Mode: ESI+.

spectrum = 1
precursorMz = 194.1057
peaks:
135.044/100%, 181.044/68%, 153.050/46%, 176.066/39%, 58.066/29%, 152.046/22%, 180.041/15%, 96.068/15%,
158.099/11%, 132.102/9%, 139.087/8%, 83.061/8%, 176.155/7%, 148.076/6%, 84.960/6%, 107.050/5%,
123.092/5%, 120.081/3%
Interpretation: Small ions: 139.087 C7H11N2O+, 123.092 C7H11N2+, 83.061 C4H7N2+, 58.066 C3H8N+. RT = 508 s

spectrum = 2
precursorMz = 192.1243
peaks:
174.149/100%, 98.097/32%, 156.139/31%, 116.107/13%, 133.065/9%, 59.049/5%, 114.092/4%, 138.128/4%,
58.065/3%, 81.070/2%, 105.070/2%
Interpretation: Small ions: 116.107 C6H14NO+, 98.097 C6H12N+, 59.049 C3H7O+. RT = 508 s

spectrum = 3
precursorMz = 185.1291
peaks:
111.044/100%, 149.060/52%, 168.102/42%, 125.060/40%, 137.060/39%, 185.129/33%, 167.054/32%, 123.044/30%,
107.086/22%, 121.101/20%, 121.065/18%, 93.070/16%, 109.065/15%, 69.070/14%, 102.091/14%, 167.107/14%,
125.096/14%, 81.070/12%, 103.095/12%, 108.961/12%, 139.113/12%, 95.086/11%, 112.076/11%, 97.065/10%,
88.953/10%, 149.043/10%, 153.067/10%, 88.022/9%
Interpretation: Tentative composition C9H17N2O2+. RT = 509 s.
Peak assignments: 185.129 precursor; 168.102 C9H14NO2+ (loss of NH3); 125.096 C8H13O+ (loss of CH4N2O); 125.060 C7H9O2+ (loss of C2H8N2); 121.065 C8H9O+ (loss of CH8N2O); 112.076 C6H10NO+ (loss of C3H7NO); 111.044 C6H7O2+ (loss of C3H10N2); 109.065 C7H9O+ (loss of C2H8N2O); 107.086 C8H11+ (loss of CH6N2O2); 102.091 C5H12NO+ (loss of C4H5NO); 97.065 C6H9O+ (loss of C3H8N2O); 95.086 C7H11+ (loss of C2H6N2O2); 93.070 C7H9+ (loss of C2H8N2O2); 81.070 C6H9+; 69.070 C5H9+

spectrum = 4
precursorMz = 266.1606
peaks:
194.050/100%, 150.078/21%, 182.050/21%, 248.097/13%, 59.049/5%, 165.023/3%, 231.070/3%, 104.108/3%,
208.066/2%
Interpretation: Tentative composition C11H24NO6+. This spectrum alone may not be enough to confirm it. Some main peaks are unassigned, so the spectrum may be mixed. RT = 520 s

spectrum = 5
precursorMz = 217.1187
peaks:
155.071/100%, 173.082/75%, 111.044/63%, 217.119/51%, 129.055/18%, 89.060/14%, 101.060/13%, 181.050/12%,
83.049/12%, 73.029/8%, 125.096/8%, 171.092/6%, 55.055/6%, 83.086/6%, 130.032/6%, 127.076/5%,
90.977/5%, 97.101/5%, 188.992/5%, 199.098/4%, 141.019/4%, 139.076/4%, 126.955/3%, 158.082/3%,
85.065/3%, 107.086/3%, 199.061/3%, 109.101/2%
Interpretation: Small ions: 173.082 C8H13O4+, 155.071 C8H11O3+, 129.055 C6H9O3+, 125.096 C8H13O+, 111.044 C6H7O2+, 101.060 C5H9O2+, 89.060 C4H9O2+, 83.086 C6H11+, 83.049 C5H7O+, 73.029 C3H5O2+, 55.055 C4H7+. RT = 522 s

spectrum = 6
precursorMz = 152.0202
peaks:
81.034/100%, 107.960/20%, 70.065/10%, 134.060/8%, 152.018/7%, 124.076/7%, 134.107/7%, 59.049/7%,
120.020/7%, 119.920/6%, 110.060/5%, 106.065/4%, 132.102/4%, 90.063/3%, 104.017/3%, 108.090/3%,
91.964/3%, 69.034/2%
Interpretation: Tentative composition C4H10NOS2+. A better scan would help confirm this. RT = 523 s

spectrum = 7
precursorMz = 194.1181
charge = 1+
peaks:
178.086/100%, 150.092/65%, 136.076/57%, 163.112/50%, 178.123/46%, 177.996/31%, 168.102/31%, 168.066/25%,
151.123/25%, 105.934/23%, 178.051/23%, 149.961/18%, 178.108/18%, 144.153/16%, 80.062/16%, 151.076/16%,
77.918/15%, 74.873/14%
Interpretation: Likely formula C11H15NO2 ([M+H]+, ion C11H16NO2+). RT = 525 s

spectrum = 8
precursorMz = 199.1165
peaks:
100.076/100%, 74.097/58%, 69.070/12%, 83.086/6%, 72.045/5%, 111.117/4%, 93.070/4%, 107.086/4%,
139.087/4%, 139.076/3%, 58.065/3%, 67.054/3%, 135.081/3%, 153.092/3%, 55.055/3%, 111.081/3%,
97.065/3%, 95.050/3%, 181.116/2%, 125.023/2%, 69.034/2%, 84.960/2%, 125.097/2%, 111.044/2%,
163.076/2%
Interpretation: Small ions: 100.076 C5H10NO+, 83.086 C6H11+, 74.097 C4H12N+, 69.070 C5H9+. RT = 528 s

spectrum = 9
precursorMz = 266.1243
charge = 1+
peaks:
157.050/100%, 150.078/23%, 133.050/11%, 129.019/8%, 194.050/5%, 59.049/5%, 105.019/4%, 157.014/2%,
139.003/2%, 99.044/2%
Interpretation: Tentative composition C11H16N5O3+. RT = 529 s

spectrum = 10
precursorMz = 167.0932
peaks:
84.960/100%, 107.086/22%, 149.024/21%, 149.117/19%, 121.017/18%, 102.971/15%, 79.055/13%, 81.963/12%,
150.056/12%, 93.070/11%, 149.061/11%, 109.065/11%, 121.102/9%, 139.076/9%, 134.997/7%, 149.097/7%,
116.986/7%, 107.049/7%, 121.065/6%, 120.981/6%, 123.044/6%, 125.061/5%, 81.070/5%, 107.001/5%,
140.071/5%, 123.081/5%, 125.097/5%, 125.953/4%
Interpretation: Small ions: 139.076 C8H11O2+, 123.044 C7H7O2+, 121.102 C9H13+, 121.065 C8H9O+, 109.065 C7H9O+, 107.086 C8H11+, 107.049 C7H7O+, 93.070 C7H9+. RT = 530 s

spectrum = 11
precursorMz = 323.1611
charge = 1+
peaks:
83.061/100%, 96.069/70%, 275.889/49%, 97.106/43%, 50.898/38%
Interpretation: Tentative composition C16H23N2O5+. RT = 530 s.
Peak assignments: 83.061 C4H7N2+

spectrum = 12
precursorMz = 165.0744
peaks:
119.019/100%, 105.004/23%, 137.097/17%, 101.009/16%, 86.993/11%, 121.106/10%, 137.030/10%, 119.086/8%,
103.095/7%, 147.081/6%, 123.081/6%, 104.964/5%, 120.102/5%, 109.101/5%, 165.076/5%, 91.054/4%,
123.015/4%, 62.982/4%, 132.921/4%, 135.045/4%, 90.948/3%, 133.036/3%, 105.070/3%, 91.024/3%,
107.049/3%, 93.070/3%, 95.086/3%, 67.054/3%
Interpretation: Small ions: 119.086 C9H11+. RT = 530 s

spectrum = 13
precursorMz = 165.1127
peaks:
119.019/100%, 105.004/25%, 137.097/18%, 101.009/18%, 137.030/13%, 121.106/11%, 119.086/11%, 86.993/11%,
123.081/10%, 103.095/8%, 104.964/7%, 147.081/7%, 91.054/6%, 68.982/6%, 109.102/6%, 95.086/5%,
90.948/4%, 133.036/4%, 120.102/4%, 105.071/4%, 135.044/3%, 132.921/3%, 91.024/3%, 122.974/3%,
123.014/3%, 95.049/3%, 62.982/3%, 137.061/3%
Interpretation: Not annotated. RT = 532 s

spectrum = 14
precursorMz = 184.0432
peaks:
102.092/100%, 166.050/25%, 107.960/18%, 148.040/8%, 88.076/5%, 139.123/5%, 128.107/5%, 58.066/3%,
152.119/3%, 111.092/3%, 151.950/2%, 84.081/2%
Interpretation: Unassigned. RT = 533 s

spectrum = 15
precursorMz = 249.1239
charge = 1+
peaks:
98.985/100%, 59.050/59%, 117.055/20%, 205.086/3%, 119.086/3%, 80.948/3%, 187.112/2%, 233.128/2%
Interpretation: Small ions: 117.055 C5H9O3+, 59.050 C3H7O+. RT = 534 s

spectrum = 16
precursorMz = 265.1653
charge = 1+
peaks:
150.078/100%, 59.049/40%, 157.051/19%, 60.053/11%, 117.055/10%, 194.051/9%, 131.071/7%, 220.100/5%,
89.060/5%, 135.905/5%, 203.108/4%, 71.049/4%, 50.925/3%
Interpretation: Ion formula C12H25O6+; adduct and structure open. A better scan would help confirm this. Some main peaks are unassigned, so the spectrum may be mixed. RT = 534 s

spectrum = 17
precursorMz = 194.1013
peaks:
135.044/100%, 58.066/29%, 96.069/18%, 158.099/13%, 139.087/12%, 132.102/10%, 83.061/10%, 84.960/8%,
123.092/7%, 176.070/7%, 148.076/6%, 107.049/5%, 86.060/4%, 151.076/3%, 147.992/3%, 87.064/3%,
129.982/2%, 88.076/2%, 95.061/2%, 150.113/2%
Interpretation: Small ions: 132.102 C6H14NO2+, 83.061 C4H7N2+, 58.066 C3H8N+. RT = 536 s

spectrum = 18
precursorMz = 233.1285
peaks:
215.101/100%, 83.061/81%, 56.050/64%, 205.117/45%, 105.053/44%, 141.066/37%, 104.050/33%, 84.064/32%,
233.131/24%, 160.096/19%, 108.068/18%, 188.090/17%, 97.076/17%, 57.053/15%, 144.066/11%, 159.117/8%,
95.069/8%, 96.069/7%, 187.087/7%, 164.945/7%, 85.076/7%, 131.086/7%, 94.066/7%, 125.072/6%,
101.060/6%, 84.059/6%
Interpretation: Small ions: 159.117 C12H15+, 141.066 C6H9N2O2+, 125.072 C6H9N2O+, 104.050 C7H6N+, 101.060 C5H9O2+, 97.076 C5H9N2+, 85.076 C4H9N2+, 83.061 C4H7N2+, 56.050 C3H6N+. RT = 539 s

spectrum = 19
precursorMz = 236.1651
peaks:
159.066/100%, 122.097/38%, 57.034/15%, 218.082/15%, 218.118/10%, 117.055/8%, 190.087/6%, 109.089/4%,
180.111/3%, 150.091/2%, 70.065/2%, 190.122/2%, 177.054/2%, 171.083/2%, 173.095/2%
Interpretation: Small ions: 122.097 C8H12N+, 57.034 C3H5O+. RT = 541 s

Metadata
MS platform: Q Exactive
Preparation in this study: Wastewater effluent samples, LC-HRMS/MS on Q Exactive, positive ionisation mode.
Sample metadata: method: positive mode LC-MS/MS Q Exactive; material: wastewater effluent
Title: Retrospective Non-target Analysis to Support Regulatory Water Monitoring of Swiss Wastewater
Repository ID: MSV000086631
